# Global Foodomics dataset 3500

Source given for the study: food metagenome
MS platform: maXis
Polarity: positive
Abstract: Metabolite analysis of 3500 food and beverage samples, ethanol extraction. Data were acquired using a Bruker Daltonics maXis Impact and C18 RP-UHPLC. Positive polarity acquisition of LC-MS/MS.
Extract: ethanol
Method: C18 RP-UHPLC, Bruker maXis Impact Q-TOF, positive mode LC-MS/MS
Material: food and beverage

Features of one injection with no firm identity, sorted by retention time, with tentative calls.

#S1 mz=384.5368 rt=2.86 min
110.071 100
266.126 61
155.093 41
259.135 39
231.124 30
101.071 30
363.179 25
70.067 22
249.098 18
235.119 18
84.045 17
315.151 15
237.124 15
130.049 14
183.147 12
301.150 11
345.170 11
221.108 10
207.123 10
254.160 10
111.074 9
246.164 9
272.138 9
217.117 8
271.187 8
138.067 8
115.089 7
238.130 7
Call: By mass alone: 130.049 C5H8NO3+, 101.071 C4H9N2O+, 84.045 C4H6NO+.

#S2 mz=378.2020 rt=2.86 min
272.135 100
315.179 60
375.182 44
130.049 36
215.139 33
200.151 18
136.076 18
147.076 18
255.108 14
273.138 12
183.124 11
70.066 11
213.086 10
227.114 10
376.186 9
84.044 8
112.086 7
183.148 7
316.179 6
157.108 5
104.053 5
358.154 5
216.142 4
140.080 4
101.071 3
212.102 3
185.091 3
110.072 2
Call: Tentatively Tyr-Pro-Val, CC(C)C(NC(=O)C1CCCN1C(=O)C(N)Cc1ccc(O)cc1)C(=O)O or a related isomer (C19H27N3O5, [M+H]+). Likely class: Carboxylic acids and derivatives. A better scan would help confirm this. (p = 0.53).
Annotated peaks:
  315.179: C14H25N3O5+•
  272.135: C12H20N2O5+•
  215.139: C10H19N2O3+
  213.086: C9H13N2O4+
  147.076: C5H11N2O3+
  136.076: C8H10NO+
  130.049: C5H8NO3+
  112.086: C5H10N3+
  84.044: C4H6NO+
Chance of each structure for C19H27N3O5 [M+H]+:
  0.53 Tyr-Pro-Val, CC(C)C(NC(=O)C1CCCN1C(=O)C(N)Cc1ccc(O)cc1)C(=O)O
  0.47 other

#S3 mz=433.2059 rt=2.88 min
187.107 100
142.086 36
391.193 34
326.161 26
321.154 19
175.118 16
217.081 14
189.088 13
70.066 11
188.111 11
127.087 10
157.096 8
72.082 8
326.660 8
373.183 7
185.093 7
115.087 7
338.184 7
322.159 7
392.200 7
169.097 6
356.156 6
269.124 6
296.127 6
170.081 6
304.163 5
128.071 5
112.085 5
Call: Best ion formula, uncertain: C19H30N4NaO6+. This ion alone may not settle the call. (p = 0.76).
Annotated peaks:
  391.193: C17H28N4NaO5+ (C2H2O lost)
  373.183: C17H26N4NaO4+ (C2H4O2 lost)
  356.156: C17H23N3NaO4+ (C2H7NO2 lost)
  338.184: C18H25N3NaO2+ (CH5NO4 lost)
  326.161: C16H24NO6+
  304.163: C14H23N3NaO3+
  296.127: C18H18NO3+
  217.081: C8H13N2O5+
  189.088: C10H14NaO2+
  187.107: C8H15N2O3+
  185.093: C11H14NaO+
  175.118: C6H15N4O2+
  170.081: C8H12NO3+
  169.097: C8H13N2O2+
  157.096: C7H13N2O2+
  142.086: C7H12NO2+
  128.071: C6H10NO2+
  127.087: C6H11N2O+
  115.087: C5H11N2O+
  112.085: C3H11N3Na+

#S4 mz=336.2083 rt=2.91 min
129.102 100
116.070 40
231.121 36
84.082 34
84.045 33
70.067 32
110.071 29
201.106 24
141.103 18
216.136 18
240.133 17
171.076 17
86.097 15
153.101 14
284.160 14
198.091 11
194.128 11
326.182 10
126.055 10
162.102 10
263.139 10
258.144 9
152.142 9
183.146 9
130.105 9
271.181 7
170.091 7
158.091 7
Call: By mass alone: 141.103 C7H13N2O+, 126.055 C6H8NO2+, 116.070 C5H10NO2+, 86.097 C5H12N+, 84.082 C5H10N+, 84.045 C4H6NO+.

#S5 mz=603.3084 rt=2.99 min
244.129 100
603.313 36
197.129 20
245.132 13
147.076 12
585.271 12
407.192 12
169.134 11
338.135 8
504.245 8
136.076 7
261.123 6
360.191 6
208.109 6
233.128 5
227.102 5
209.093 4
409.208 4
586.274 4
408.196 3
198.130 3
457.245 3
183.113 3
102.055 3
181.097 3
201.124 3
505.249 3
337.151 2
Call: By mass alone: 169.134 C9H17N2O+, 147.076 C5H11N2O3+.

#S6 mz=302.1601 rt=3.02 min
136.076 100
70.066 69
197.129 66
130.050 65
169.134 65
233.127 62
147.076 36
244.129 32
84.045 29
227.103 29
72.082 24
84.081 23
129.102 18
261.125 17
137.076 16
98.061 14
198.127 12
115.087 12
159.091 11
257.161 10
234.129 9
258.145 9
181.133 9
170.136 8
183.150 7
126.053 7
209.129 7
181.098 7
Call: Best ion formula, uncertain: C14H24NO6+. This ion alone may not settle the call.

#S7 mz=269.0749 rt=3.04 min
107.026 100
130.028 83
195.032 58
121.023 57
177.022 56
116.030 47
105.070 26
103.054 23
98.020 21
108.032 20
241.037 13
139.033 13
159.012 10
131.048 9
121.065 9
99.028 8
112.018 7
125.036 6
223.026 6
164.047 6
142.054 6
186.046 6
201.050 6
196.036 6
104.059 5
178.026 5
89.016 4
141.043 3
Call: By mass alone: 103.054 C8H7+.

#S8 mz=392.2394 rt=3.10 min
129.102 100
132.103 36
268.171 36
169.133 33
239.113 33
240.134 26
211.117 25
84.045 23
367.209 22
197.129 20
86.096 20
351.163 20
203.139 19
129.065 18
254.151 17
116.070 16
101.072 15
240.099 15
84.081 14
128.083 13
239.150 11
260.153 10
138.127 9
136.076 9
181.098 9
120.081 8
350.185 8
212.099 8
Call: By mass alone: 138.127 C9H16N+, 136.076 C8H10NO+, 132.103 C6H14NO2+, 129.065 C5H9N2O2+, 120.081 C8H10N+, 116.070 C5H10NO2+, 86.096 C5H12N+, 84.081 C5H10N+, 84.045 C4H6NO+.

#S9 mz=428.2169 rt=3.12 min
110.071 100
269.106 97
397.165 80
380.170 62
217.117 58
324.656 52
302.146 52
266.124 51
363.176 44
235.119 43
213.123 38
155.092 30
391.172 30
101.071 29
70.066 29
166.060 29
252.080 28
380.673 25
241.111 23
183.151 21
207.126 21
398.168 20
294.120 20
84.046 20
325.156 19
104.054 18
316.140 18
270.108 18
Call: By mass alone: 155.092 C6H11N4O+, 101.071 C4H9N2O+, 70.066 C4H8N+.

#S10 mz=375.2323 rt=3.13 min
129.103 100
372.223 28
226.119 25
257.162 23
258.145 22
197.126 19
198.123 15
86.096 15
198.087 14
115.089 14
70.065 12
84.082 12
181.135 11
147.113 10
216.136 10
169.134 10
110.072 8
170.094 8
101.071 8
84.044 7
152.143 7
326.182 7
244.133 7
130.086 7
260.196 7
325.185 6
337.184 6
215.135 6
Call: By mass alone: 169.134 C9H17N2O+, 152.143 C10H18N+, 147.113 C6H15N2O2+, 130.086 C6H12NO2+, 129.103 C6H13N2O+, 101.071 C4H9N2O+, 86.096 C5H12N+, 84.044 C4H6NO+, 70.065 C4H8N+.

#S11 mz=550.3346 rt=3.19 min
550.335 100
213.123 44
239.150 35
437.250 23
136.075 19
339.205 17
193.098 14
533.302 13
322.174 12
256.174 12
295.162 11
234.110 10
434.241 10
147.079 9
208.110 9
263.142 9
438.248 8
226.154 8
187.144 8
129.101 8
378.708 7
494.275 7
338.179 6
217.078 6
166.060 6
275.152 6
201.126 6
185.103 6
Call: C26H44N7O6+; most likely C26H43N7O6 as [M+H]+. No structure assigned. Likely class: Polypeptides. A better scan would help confirm this. (p = 0.91).
Annotated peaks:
  550.335: C26H44N7O6+ precursor
  438.248: C24H32N5O3+
  437.250: C20H33N6O5+
  339.205: C21H27N2O2+
  338.179: C10H24N7O6+
  295.162: C10H23N4O6+
  275.152: C19H19N2+
  263.142: C19H19O+
  239.150: C11H19N4O2+
  234.110: C9H12N7O+
  226.154: C11H20N3O2+
  213.123: C10H17N2O3+
  208.110: C12H16O3+•
  193.098: C10H13N2O2+
  187.144: C9H19N2O2+
  185.103: C7H13N4O2+
  166.060: C7H8N3O2+
  147.079: C8H9N3+•
  136.075: C8H10NO+
  129.101: C6H13N2O+
Chance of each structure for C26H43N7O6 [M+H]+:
  0.23 CC(C)CC(NC(=O)C(Cc1ccc(O)cc1)NC(=O)C(CCCN=C(N)N)NC(=O)C(N)C(C)C)C(=O)O
  0.08 CCC(C)C(NC(=O)C(Cc1ccc(O)cc1)NC(=O)C(CCCNC(=N)N)NC(=O)C(N)C(C)C)C(=O)O (in silico)
  0.69 other

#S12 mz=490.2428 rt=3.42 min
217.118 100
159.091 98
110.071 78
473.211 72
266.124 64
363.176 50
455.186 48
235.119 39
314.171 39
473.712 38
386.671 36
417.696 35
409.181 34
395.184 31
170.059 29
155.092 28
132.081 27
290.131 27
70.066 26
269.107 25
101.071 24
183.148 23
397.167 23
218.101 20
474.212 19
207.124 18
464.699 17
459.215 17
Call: By mass alone: 159.091 C10H11N2+, 132.081 C9H10N+, 101.071 C4H9N2O+.

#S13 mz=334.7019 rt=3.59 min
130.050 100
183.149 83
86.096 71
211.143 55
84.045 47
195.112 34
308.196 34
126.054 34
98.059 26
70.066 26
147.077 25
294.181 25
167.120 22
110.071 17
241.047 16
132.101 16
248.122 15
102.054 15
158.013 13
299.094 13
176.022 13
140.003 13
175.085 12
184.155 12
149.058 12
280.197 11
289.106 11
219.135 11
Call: By mass alone: 130.050 C5H8NO3+, 102.054 C4H8NO2+, 86.096 C5H12N+, 84.045 C4H6NO+.

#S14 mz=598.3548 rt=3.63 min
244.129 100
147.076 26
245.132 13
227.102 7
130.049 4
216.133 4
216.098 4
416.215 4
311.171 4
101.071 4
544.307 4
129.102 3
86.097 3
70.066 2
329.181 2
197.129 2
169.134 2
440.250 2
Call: C27H48N7O8+; most likely C27H47N7O8 as [M+H]+. No structure assigned. Likely class: Polypeptides. A better scan would help confirm this. (p = 0.80).
Annotated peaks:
  227.102: C10H15N2O4+
  216.133: C9H18N3O3+
  147.076: C5H11N2O3+
  130.049: C5H8NO3+

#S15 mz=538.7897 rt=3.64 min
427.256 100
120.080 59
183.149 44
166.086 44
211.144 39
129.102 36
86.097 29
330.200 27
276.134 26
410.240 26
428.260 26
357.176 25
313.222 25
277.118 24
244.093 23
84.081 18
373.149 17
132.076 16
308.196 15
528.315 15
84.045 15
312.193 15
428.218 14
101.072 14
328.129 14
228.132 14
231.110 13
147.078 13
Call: By mass alone: 120.080 C8H10N+, 101.072 C4H9N2O+, 86.097 C5H12N+, 84.081 C5H10N+, 84.045 C4H6NO+.

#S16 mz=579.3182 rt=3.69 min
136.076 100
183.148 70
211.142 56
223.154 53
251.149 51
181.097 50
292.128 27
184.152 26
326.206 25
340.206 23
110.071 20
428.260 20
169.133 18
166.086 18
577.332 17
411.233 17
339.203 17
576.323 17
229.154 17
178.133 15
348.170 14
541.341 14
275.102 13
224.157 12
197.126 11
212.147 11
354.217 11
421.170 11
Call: No confident match or formula.

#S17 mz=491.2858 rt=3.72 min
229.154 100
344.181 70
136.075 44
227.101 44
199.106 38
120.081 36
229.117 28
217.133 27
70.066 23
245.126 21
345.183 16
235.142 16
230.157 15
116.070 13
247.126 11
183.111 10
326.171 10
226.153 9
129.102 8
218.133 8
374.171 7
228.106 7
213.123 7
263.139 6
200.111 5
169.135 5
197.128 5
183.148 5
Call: C25H39N4O6+; most likely C25H38N4O6 as [M+H]+. No structure assigned. (p = 0.77).
Annotated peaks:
  374.171: C19H24N3O5+
  344.181: C15H26N3O6+
  326.171: C15H24N3O5+
  263.139: C14H19N2O3+
  235.142: C13H19N2O2+
  229.154: C11H21N2O3+
  229.117: C10H17N2O4+
  227.101: C10H15N2O4+
  217.133: C13H17N2O+
  213.123: C10H17N2O3+
  199.106: C9H15N2O3+
  197.128: C10H17N2O2+
  183.148: C10H19N2O+
  136.075: C8H10NO+
  129.102: C6H13N2O+
  120.081: C8H10N+
  116.070: C5H10NO2+
  70.066: C4H8N+
Chance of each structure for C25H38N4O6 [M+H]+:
  0.10 tyrosyl-l-valyl-l-prolyl-l-leucine, CC(C)CC(NC(=O)C1CCCN1C(=O)C(NC(=O)C(N)Cc1ccc(O)cc1)C(C)C)C(=O)O
  0.90 other

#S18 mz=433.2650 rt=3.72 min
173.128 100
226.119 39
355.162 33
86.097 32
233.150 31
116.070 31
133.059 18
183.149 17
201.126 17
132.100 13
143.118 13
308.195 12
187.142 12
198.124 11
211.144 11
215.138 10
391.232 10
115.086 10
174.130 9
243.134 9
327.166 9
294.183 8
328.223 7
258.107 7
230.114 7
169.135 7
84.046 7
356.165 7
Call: By mass alone: 116.070 C5H10NO2+, 115.086 C5H11N2O+, 86.097 C5H12N+.

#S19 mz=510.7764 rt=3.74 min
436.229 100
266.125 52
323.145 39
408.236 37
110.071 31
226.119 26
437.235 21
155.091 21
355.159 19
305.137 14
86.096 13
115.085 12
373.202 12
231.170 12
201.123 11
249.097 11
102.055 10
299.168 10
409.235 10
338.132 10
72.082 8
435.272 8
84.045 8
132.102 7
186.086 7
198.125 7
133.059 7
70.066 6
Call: By mass alone: 110.071 C5H8N3+, 102.055 C4H8NO2+, 86.096 C5H12N+, 84.045 C4H6NO+.
